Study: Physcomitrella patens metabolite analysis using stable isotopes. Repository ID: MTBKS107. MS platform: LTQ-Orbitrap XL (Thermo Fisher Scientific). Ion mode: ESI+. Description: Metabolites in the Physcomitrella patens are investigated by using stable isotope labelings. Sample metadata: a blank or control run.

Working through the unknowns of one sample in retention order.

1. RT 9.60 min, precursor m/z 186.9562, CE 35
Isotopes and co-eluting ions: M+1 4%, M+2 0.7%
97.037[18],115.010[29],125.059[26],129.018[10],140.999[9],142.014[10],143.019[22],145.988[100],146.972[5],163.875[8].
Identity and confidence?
Likely inorganic or metal-containing ion. A better scan would help confirm this.

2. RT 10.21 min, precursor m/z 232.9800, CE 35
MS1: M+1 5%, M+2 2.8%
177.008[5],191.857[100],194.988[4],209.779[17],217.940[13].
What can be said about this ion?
Likely inorganic or metal-containing ion.

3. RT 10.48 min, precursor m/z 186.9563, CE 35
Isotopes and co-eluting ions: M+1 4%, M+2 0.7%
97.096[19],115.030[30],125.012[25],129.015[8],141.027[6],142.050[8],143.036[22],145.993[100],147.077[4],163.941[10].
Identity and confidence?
Likely inorganic or metal-containing ion. A better scan would help confirm this.

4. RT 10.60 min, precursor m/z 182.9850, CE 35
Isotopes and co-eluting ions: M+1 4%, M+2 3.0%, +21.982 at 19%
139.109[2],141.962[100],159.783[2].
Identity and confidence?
Likely inorganic or metal-containing ion. A better scan would help confirm this.

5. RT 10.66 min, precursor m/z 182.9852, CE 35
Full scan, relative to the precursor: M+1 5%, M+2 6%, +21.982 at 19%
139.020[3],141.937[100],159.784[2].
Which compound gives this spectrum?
Likely inorganic or metal-containing ion. A better scan would help confirm this.

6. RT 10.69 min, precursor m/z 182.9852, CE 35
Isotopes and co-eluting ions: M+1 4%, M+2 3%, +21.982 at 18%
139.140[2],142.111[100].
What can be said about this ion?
Likely inorganic or metal-containing ion. A better scan would help confirm this.

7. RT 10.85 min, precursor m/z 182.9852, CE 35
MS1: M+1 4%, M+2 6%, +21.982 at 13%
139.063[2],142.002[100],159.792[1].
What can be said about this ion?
Likely inorganic or metal-containing ion. A better scan would help confirm this.

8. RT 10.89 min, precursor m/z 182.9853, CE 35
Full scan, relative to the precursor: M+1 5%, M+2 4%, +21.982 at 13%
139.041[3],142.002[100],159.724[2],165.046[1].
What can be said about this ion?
Likely inorganic or metal-containing ion. A better scan would help confirm this.

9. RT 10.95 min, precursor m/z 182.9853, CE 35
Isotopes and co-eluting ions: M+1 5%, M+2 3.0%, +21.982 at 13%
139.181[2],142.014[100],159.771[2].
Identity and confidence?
Likely inorganic or metal-containing ion. A better scan would help confirm this.

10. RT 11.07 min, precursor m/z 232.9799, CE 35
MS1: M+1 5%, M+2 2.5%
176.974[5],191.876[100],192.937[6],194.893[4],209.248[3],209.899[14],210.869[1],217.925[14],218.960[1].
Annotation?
Likely inorganic or metal-containing ion. A better scan would help confirm this.

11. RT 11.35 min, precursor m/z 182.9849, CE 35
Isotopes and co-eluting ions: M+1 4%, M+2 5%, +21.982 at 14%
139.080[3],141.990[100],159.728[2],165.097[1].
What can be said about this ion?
Likely inorganic or metal-containing ion. A better scan would help confirm this.

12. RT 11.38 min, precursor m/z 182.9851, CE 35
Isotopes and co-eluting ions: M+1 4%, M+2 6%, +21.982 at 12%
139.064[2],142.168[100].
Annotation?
Likely inorganic or metal-containing ion. A better scan would help confirm this.

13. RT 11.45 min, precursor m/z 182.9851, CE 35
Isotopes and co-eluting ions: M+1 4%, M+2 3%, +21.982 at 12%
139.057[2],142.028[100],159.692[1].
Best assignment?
Likely inorganic or metal-containing ion. A better scan would help confirm this.

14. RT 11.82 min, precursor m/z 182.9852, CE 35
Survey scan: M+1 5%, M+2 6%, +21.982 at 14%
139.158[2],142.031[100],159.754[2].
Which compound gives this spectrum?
Likely inorganic or metal-containing ion. A better scan would help confirm this.

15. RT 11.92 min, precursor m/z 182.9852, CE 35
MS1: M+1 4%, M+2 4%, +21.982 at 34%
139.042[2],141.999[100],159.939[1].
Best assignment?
Likely inorganic or metal-containing ion. A better scan would help confirm this.

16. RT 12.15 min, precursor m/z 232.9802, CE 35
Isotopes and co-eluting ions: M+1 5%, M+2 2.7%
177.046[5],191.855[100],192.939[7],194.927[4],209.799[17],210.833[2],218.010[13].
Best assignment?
Likely inorganic or metal-containing ion.

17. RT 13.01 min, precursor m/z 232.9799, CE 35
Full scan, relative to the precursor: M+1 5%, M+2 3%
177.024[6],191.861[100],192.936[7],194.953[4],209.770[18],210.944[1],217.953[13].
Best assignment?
Likely inorganic or metal-containing ion. A better scan would help confirm this.

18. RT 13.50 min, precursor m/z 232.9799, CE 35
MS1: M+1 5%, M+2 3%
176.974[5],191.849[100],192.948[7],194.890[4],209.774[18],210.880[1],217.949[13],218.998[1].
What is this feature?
Likely inorganic or metal-containing ion. A better scan would help confirm this.

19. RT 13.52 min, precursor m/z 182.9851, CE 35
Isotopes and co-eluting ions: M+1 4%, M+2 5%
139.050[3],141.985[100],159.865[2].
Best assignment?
Likely inorganic or metal-containing ion. A better scan would help confirm this.

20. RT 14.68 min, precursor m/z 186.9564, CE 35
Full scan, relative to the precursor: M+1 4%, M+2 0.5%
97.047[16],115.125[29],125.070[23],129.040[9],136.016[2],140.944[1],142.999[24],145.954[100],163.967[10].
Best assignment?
Likely inorganic or metal-containing ion. A better scan would help confirm this.

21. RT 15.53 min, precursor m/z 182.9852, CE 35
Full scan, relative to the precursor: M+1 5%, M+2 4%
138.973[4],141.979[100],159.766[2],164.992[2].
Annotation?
Likely inorganic or metal-containing ion. A better scan would help confirm this.

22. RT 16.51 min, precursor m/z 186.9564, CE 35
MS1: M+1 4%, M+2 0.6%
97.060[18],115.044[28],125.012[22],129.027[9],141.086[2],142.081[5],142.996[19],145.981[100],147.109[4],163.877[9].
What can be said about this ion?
Likely inorganic or metal-containing ion. A better scan would help confirm this.

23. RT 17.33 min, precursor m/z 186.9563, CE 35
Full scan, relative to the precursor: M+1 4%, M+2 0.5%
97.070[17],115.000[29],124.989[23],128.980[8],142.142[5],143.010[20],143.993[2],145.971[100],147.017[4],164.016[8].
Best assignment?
Likely inorganic or metal-containing ion.

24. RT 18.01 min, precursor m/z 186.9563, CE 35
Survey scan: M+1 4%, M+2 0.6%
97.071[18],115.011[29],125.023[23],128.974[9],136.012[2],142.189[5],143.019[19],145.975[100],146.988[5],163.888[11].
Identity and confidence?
Likely inorganic or metal-containing ion. A better scan would help confirm this.

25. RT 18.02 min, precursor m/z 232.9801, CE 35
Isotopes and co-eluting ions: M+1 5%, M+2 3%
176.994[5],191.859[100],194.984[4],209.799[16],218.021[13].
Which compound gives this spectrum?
Likely inorganic or metal-containing ion. A better scan would help confirm this.

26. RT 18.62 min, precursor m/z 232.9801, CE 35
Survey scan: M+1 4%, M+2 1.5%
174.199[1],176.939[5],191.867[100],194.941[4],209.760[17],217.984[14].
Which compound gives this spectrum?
Likely inorganic or metal-containing ion. A better scan would help confirm this.

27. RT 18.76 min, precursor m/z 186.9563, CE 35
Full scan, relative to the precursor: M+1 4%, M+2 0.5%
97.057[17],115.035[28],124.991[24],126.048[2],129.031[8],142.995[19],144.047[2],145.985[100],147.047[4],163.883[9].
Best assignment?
Likely inorganic or metal-containing ion. A better scan would help confirm this.

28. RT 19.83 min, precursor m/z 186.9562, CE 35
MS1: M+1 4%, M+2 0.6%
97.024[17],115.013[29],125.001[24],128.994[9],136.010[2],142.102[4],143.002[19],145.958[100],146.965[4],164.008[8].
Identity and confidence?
Likely inorganic or metal-containing ion. A better scan would help confirm this.

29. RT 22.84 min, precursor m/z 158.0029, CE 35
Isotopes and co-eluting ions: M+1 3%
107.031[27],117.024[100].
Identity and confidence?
Likely inorganic or metal-containing ion. A better scan would help confirm this.

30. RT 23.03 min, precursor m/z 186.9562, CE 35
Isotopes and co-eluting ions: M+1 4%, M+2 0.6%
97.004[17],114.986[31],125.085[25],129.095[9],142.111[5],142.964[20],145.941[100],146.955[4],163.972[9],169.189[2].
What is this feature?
Likely inorganic or metal-containing ion. A better scan would help confirm this.

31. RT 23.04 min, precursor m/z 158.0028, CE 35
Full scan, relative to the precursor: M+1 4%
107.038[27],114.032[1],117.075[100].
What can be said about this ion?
Likely inorganic or metal-containing ion. A better scan would help confirm this.

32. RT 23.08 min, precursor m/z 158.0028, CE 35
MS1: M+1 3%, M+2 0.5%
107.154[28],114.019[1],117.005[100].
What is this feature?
Likely inorganic or metal-containing ion. A better scan would help confirm this.

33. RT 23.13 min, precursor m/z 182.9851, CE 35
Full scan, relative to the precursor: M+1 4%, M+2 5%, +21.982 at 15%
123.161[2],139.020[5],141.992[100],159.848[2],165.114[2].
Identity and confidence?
Likely inorganic or metal-containing ion. A better scan would help confirm this.

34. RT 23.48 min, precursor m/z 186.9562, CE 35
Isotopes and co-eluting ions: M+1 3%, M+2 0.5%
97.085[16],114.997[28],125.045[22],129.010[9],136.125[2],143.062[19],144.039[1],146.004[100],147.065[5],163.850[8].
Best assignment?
Likely inorganic or metal-containing ion. A better scan would help confirm this.
